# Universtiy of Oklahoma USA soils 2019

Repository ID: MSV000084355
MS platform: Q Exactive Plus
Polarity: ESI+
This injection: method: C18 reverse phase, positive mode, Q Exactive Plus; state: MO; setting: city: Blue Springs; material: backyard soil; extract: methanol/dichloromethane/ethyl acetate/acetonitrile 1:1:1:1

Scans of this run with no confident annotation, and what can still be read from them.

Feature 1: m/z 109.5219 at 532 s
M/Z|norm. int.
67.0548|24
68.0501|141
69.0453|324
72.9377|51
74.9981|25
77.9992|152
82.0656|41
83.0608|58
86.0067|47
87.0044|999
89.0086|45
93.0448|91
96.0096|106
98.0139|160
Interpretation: No confident formula. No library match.

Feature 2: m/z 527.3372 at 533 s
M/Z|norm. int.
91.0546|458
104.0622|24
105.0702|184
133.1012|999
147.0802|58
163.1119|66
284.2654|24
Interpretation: Best ion formula, uncertain: C32H47O6+. Confidence 0.78.
Peak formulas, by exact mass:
m/z 91.0546 C7H7+
m/z 105.0702 C8H9+
m/z 133.1012 C10H13+
m/z 147.0802 C10H11O+
m/z 163.1119 C11H15O+

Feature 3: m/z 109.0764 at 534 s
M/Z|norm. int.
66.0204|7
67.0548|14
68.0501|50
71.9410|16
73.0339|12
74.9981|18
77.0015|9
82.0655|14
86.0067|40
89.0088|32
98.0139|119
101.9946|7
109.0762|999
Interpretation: Ion formula C6H9N2+; adduct and structure open. This scan alone may not settle the call.

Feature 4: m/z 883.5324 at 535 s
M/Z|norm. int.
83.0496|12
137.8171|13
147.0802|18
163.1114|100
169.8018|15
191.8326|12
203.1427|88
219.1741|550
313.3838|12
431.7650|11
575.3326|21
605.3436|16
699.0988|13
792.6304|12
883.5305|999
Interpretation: Best ion formula, uncertain: C52H76NaO10+. Another ion of the same compound would help confirm this. Confidence 0.72.
Peak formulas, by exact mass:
m/z 163.1114 C11H15O+
m/z 203.1427 C14H19O+
m/z 219.1741 C15H23O+
m/z 883.5305 C52H76NaO10+ (precursor)

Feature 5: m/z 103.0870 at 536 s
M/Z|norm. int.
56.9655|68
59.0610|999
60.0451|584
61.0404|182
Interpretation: Ion C4H11N2O+, likely [M+H]+ of C4H10N2O; structure open. Confidence 0.90.
Peak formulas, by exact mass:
m/z 59.0610 C2H7N2+ (C2H4O lost)
m/z 60.0451 C2H6NO+ (C2H5N lost)
Candidates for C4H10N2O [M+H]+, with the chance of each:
2,5-dimethyl-1,3,4-oxadiazolidine, CC1NNC(C)O1: 0.09
3,5-dimethyl-1,2,4-oxadiazolidine, CC1NOC(C)N1: 0.03
something else: 0.88

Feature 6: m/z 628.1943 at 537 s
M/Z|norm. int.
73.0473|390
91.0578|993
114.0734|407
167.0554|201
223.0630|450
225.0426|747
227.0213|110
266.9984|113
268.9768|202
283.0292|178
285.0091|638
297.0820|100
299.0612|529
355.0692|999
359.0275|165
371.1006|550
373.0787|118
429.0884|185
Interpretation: Likely siloxane background ion. Confidence 0.95.

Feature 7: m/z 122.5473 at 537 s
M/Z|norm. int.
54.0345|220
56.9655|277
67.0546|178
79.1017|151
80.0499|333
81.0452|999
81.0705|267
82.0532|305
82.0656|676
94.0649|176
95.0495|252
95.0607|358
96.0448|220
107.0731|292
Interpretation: No confident formula. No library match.

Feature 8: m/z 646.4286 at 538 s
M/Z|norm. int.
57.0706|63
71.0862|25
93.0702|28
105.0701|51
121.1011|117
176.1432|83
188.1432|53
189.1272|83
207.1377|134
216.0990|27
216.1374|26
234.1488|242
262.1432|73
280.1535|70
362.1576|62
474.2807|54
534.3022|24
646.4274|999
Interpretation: Best ion formula, uncertain: C35H61NNaO8+. This scan alone may not settle the call. Confidence 0.72.
Peak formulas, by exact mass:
m/z 57.0706 C4H9+
m/z 71.0862 C5H11+
m/z 93.0702 C7H9+
m/z 105.0701 C8H9+
m/z 121.1011 C9H13+
m/z 176.1432 C12H18N+
m/z 188.1432 C13H18N+
m/z 189.1272 C13H17O+
m/z 207.1377 C13H19O2+
m/z 216.0990 C11H15NNaO2+
m/z 234.1488 C14H20NO2+
m/z 362.1576 C17H25NNaO6+
m/z 474.2807 C25H41NNaO6+ (C10H20O2 lost)
m/z 534.3022 C27H45NNaO8+ (C8H16 lost)
m/z 646.4274 C35H61NNaO8+ (precursor)

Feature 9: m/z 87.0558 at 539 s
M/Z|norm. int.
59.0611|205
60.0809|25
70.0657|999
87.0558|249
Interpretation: Ion formula C3H7N2O+; adduct and structure open. This scan alone may not settle the call.

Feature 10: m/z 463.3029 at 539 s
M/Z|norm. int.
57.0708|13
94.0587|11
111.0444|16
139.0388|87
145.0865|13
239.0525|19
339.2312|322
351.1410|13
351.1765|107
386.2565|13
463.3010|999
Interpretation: Ranked ion formulas (unconfirmed): C25H44NaO6+ (83% of fragment height). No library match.

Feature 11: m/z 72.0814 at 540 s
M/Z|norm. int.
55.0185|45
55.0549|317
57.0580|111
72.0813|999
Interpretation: Ion C4H10N+, likely [M+H]+ of C4H9N; structure open. Confidence 0.86.
Peak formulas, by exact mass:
m/z 55.0549 C4H7+ (NH3 lost)
m/z 72.0813 C4H10N+ (precursor)

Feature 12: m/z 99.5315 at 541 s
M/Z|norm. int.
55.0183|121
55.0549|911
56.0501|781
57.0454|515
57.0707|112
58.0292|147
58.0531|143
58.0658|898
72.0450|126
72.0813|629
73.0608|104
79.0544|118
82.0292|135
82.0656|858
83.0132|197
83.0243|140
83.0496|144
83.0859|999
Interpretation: No confident formula. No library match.

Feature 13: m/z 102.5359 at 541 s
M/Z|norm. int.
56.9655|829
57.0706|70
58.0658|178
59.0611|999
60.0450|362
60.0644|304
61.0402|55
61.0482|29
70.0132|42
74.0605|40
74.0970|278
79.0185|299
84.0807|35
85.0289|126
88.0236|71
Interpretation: No confident formula. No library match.

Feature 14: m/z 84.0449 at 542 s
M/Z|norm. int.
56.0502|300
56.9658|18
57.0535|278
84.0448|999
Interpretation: Ion C4H6NO+, likely [M+H]+ of C4H5NO; structure open. This scan alone may not settle the call. Confidence 0.71.
Peak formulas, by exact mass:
m/z 56.0502 C3H6N+ (CO lost)
m/z 84.0448 C4H6NO+ (precursor)

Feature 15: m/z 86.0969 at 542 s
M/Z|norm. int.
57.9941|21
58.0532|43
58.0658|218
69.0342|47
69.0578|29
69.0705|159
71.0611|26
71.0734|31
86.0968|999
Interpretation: Ion C5H12N+, likely [M+H]+ of C5H11N; structure open. Confidence 0.86.
Peak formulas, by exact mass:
m/z 58.0658 C3H8N+ (C2H4 lost)
m/z 69.0705 C5H9+ (NH3 lost)
m/z 86.0968 C5H12N+ (precursor)
Candidates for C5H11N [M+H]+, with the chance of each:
Piperidine, C1CCNCC1: 0.20
3-methylbutan-1-imine, CC(C)CC=N: 0.10
2-methylbutan-1-imine, CCC(C)C=N: 0.04
something else: 0.66

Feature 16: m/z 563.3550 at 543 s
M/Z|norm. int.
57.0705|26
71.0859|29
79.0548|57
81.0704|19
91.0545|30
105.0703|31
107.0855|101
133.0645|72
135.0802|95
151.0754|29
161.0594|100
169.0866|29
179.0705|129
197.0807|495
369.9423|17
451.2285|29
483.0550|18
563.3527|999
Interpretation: Small ions: 107.0855 C8H11+, 105.0703 C8H9+, 91.0545 C7H7+, 79.0548 C6H7+, 71.0859 C5H11+, 57.0705 C4H9+. Ranked ion formulas (unconfirmed): C30H52NaO8+ (88% of fragment height); C27H51N2O10+ (88% of fragment height). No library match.

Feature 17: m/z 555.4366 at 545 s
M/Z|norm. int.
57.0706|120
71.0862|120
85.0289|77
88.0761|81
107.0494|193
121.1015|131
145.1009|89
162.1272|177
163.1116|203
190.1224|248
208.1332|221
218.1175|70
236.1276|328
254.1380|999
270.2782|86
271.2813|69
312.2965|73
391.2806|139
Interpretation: Best ion formula, uncertain: C31H59N2O6+. Confidence 0.57.
Peak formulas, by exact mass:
m/z 57.0706 C4H9+
m/z 71.0862 C5H11+
m/z 85.0289 C4H5O2+
m/z 88.0761 C4H10NO+
m/z 107.0494 C7H7O+
m/z 121.1015 C9H13+
m/z 145.1009 C11H13+
m/z 162.1272 C11H16N+
m/z 163.1116 C11H15O+
m/z 190.1224 C12H16NO+
m/z 208.1332 C12H18NO2+
m/z 218.1175 C13H16NO2+
m/z 236.1276 C13H18NO3+
m/z 254.1380 C13H20NO4+
m/z 270.2782 C17H36NO+
m/z 391.2806 C19H39N2O6+ (C12H20 lost)

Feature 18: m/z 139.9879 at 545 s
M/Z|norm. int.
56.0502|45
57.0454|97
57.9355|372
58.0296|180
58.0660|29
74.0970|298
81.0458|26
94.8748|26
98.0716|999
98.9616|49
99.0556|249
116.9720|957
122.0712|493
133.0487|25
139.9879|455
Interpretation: No confident formula. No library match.

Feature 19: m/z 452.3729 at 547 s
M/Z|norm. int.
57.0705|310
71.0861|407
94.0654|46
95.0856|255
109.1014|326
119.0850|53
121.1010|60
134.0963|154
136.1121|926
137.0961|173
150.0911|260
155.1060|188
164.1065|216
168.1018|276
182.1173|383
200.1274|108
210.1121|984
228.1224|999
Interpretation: Best ion formula, uncertain: C27H50NO4+. Likely class: Fatty Acyls. Confidence 0.76.
Peak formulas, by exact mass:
m/z 57.0705 C4H9+
m/z 71.0861 C5H11+
m/z 94.0654 C6H8N+
m/z 95.0856 C7H11+
m/z 109.1014 C8H13+
m/z 119.0850 C9H11+
m/z 121.1010 C9H13+
m/z 134.0963 C9H12N+
m/z 136.1121 C9H14N+
m/z 137.0961 C9H13O+
m/z 150.0911 C9H12NO+
m/z 155.1060 C9H15O2+
m/z 164.1065 C10H14NO+
m/z 168.1018 C9H14NO2+
m/z 182.1173 C10H16NO2+
m/z 200.1274 C10H18NO3+
m/z 210.1121 C11H16NO3+
m/z 228.1224 C11H18NO4+

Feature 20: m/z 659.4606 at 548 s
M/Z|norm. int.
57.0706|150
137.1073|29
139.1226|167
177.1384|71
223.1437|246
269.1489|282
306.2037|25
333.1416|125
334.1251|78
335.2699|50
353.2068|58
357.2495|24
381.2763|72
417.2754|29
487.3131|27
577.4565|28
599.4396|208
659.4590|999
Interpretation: Best ion formula, uncertain: C36H64N2NaO7+. Confidence 0.59.
Peak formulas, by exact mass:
m/z 57.0706 C4H9+
m/z 137.1073 C8H13N2+
m/z 139.1226 C8H15N2+
m/z 177.1384 C11H17N2+
m/z 223.1437 C12H19N2O2+
m/z 306.2037 C16H29NNaO3+
m/z 333.1416 C15H22N2NaO5+
m/z 487.3131 C26H44N2NaO5+ (C10H20O2 lost)
m/z 599.4396 C34H60N2NaO5+ (C2H4O2 lost)
m/z 659.4590 C36H64N2NaO7+ (precursor)

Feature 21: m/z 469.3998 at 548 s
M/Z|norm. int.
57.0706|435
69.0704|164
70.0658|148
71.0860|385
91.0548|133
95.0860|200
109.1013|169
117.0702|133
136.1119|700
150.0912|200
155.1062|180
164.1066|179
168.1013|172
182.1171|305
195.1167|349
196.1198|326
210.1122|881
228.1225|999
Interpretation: Best ion formula, uncertain: C27H53N2O4+. Confidence 0.56.
Peak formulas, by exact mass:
m/z 57.0706 C4H9+
m/z 69.0704 C5H9+
m/z 70.0658 C4H8N+
m/z 71.0860 C5H11+
m/z 91.0548 C7H7+
m/z 95.0860 C7H11+
m/z 109.1013 C8H13+
m/z 117.0702 C9H9+
m/z 136.1119 C9H14N+
m/z 150.0912 C9H12NO+
m/z 155.1062 C9H15O2+
m/z 164.1066 C10H14NO+
m/z 168.1013 C9H14NO2+
m/z 182.1171 C10H16NO2+
m/z 195.1167 C15H15+
m/z 196.1198 C10H16N2O2+•
m/z 210.1122 C11H16NO3+
m/z 228.1225 C11H18NO4+

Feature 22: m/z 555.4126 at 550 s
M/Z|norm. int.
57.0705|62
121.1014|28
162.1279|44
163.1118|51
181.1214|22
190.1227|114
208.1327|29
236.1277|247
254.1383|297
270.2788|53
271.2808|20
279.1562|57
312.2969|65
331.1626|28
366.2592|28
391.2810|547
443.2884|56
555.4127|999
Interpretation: Small ions: 162.1279 C11H16N+, 121.1014 C9H13+, 57.0705 C4H9+. No confident formula. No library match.

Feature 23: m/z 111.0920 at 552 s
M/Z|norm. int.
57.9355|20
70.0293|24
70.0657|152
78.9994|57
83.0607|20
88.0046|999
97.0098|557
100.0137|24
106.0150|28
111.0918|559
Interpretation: Best ion formula, uncertain: C6H11N2+. This spectrum alone may not be enough to confirm it. Some main peaks are unassigned, so the spectrum may be mixed.

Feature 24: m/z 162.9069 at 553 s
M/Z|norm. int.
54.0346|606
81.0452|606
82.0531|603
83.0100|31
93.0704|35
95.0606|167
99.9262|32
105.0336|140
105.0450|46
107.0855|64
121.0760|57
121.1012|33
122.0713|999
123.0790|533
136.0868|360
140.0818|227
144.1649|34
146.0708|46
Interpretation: No confident formula. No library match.

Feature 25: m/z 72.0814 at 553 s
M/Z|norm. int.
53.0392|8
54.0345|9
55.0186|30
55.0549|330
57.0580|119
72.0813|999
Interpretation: Ion C4H10N+, likely [M+H]+ of C4H9N; structure open. Confidence 0.91.
Peak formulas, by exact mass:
m/z 55.0549 C4H7+ (NH3 lost)
m/z 72.0813 C4H10N+ (precursor)
Candidates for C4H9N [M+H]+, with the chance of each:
Pyrrolidine, C1CCNC1: 0.19
butan-2-imine, CCC(C)=N: 0.04
something else: 0.77
